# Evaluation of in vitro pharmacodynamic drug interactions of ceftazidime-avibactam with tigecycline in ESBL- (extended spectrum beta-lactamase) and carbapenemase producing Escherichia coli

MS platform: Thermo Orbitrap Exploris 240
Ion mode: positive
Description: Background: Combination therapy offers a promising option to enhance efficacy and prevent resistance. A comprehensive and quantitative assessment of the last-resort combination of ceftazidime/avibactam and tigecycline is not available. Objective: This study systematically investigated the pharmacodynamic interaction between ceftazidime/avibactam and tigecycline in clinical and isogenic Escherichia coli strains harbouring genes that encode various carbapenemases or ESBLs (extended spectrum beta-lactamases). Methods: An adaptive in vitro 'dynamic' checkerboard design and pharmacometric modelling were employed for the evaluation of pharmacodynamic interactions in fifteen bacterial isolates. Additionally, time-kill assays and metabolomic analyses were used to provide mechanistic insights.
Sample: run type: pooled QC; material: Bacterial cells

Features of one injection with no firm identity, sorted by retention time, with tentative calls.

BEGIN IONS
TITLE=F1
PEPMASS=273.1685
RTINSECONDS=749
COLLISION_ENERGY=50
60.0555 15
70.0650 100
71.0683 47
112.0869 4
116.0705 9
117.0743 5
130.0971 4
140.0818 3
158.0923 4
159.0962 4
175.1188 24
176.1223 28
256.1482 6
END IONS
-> By mass alone: 70.0650 C4H8N+. Possible markers: 70.0650 (proline immonium). The spectrum may be mixed.

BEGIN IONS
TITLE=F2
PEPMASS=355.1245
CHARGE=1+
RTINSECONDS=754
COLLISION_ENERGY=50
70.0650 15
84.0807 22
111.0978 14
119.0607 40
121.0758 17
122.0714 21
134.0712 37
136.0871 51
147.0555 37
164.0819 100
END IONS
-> By mass alone: 136.0871 C7H10N3+, 134.0712 C7H8N3+, 122.0714 C6H8N3+, 121.0758 C7H9N2+, 119.0607 C7H7N2+, 84.0807 C5H10N+, 70.0650 C4H8N+. Possible markers: 84.0807 (lysine or pipecolate immonium), 70.0650 (proline immonium).

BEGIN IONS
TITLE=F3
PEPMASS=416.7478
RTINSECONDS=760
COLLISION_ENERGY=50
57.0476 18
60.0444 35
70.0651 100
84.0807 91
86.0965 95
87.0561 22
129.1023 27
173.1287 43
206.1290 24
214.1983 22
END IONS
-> By mass alone: 173.1287 C8H17N2O2+, 129.1023 C6H13N2O+, 86.0965 C5H12N+, 84.0807 C5H10N+, 70.0651 C4H8N+, 60.0444 C2H6NO+. Possible markers: 86.0965 (leucine or isoleucine immonium), 84.0807 (lysine or pipecolate immonium), 70.0651 (proline immonium).

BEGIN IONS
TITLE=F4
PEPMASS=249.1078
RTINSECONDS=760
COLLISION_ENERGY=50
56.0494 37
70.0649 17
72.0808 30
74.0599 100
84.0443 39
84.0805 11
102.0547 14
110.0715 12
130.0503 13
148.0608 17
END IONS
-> [M+H]+ of C9H16N2O6; a weak lead is Thr-Glu, CC(O)C(N)C(=O)NC(CCC(=O)O)C(=O)O or something close to it. Estimated probability 0.51.
Assigned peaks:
- 148.0608: C5H10NO4+
- 130.0503: C5H8NO3+
- 102.0547: C4H8NO2+
- 84.0805: C5H10N+
- 84.0443: C4H6NO+
- 74.0599: C3H8NO+
- 72.0808: C4H10N+
- 70.0649: C4H8N+
- 56.0494: C3H6N+
Possible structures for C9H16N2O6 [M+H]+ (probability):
- Thr-Glu, CC(O)C(N)C(=O)NC(CCC(=O)O)C(=O)O 51%
- gamma-glutamylthreonine, CC(O)C(NC(=O)CCC(N)C(=O)O)C(=O)O 5%
- none of these 44%

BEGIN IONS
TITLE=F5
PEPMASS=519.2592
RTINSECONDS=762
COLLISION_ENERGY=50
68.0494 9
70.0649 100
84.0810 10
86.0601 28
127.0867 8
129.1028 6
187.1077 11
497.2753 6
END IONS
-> By mass alone: 127.0867 C6H11N2O+, 86.0601 C4H8NO+, 84.0810 C5H10N+, 70.0649 C4H8N+, 68.0494 C4H6N+. Possible markers: 70.0649 (proline immonium). Tentative formulas, best first: C29H35N4O5+ (score 0.29, explains 85%).

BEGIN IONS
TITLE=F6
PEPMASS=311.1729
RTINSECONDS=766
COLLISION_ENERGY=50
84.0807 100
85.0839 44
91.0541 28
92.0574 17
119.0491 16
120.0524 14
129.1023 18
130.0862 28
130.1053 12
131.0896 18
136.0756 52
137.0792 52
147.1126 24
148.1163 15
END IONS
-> By mass alone: 147.1126 C6H15N2O2+, 136.0756 C8H10NO+, 130.0862 C6H12NO2+, 129.1023 C6H13N2O+, 91.0541 C7H7+, 84.0807 C5H10N+. Possible markers: 136.0756 (tyrosine immonium), 91.0541 (benzyl or tropylium), 84.0807 (lysine or pipecolate immonium). The spectrum may be mixed.

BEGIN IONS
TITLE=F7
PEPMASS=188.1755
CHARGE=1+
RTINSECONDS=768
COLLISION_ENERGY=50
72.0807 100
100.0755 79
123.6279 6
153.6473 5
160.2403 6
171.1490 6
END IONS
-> [M+H]+ of C9H21N3O, probably N1-Acetylspermidine, CC(=O)NCCCNCCCCN. Estimated probability 0.71.
Assigned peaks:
- 171.1490: C9H19N2O+ loss of NH3
- 100.0755: C5H10NO+ (*CCCNC(C)=O)
- 72.0807: C4H10N+ (*CCCCN)
Possible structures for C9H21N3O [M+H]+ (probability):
- N1-Acetylspermidine, CC(=O)NCCCNCCCCN 71%
- none of these 29%

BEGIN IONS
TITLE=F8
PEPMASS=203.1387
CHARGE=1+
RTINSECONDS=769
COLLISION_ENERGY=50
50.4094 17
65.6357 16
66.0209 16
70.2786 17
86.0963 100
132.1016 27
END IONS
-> C9H19N2O3+; most likely C9H18N2O3 as [M+H]+. No structure assigned. Estimated probability 0.83.
Assigned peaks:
- 132.1016: C6H14NO2+ loss of C3H5NO
- 86.0963: C5H12N+
- 66.0209: C3H2N2+•
Possible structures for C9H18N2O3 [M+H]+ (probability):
- Ala-Leu, CC(C)CC(NC(=O)C(C)N)C(=O)O 37%
- Ala-Ile, CCC(C)C(NC(=O)C(C)N)C(=O)O 5%
- Leu-ala, CC(C)CC(N)C(=O)NC(C)C(=O)O 4%
- none of these 54%

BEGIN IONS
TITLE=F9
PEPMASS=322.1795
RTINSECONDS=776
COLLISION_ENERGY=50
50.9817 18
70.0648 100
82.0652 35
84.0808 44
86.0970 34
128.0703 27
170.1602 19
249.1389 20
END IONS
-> Tentative formulas, best first: C21H24NO2+ (score 0.66, explains 60%); C13H28N3O4S+ (score 0.18, explains 69%). The first would be C21H23NO2 as [M+H]+. Assuming C21H24NO2+: fragment formulas: 128.0703 C6H10NO2+, 86.0970 C5H12N+, 84.0808 C5H10N+, 82.0652 C5H8N+, 70.0648 C4H8N+.

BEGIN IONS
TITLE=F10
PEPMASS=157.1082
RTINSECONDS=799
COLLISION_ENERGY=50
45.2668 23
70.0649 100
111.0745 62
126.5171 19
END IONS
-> C6H13N4O+; most likely C6H12N4O as [M+H]+. No structure assigned. Some main peaks are unassigned, so the spectrum may be mixed.

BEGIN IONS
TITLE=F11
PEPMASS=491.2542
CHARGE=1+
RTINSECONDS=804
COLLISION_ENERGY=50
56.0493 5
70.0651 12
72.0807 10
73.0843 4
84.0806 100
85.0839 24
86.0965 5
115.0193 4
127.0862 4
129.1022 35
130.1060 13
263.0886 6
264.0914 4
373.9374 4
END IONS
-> C20H36N5O9+; most likely C20H35N5O9 as [M+H]+. No structure assigned. The selected precursor is its M+1 isotope peak. Estimated probability 0.91.

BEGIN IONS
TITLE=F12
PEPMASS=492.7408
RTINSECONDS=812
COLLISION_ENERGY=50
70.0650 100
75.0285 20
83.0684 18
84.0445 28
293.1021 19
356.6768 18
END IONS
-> By mass alone: 84.0445 C4H6NO+, 70.0650 C4H8N+. Possible markers: 84.0445 (glutamate or glutamine fragment), 70.0650 (proline immonium).

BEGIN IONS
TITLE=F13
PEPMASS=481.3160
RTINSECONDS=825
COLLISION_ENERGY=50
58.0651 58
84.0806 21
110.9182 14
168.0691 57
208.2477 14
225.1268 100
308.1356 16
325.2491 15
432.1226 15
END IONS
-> By mass alone: 84.0806 C5H10N+, 58.0651 C3H8N+. Possible markers: 84.0806 (lysine or pipecolate immonium).

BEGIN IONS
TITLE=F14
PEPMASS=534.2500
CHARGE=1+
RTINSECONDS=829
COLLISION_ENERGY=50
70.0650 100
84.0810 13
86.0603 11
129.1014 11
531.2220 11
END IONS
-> By mass alone: 86.0603 C4H8NO+, 84.0810 C5H10N+, 70.0650 C4H8N+. Possible markers: 70.0650 (proline immonium).

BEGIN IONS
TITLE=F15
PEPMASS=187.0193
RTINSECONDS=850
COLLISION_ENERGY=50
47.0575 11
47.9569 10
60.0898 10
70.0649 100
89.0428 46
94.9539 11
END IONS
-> Ion formula C3H9NO6P+; adduct and structure open. The selected precursor is its M+1 isotope peak.

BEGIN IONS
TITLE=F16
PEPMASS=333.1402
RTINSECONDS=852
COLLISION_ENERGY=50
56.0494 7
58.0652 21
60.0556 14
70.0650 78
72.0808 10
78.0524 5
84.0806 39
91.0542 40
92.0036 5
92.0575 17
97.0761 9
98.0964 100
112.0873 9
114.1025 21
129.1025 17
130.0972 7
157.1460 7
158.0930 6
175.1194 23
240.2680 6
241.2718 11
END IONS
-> Tentative formulas, best first: C12H21N4O7+ (score 0.88, explains 82%). The first would be C12H20N4O7 as [M+H]+. Assuming C12H21N4O7+: peaks explained: 175.1194 C6H15N4O2+, 158.0930 C6H12N3O2+, 130.0972 C5H12N3O+, 129.1025 C6H13N2O+, 114.1025 C5H12N3+, 112.0873 C5H10N3+, 98.0964 C6H12N+, 97.0761 C5H9N2+, 91.0542 C7H7+, 84.0806 C5H10N+, 72.0808 C4H10N+, 70.0650 C4H8N+, 58.0652 C3H8N+, 56.0494 C3H6N+.
